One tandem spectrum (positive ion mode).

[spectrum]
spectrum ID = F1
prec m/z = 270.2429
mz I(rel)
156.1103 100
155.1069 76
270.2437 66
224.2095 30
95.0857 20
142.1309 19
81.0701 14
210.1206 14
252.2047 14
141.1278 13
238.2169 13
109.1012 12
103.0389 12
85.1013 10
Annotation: Tentative composition C16H32NO2+. Retention time: 10.0 min.

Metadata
Source given for the study: Ocean Environmental Samples
Acquired on: Q Exactive
Sample metadata: method: Q Exactive LC-MS
Data set: 220420 PlumesBlooms EnvMetabOrbi
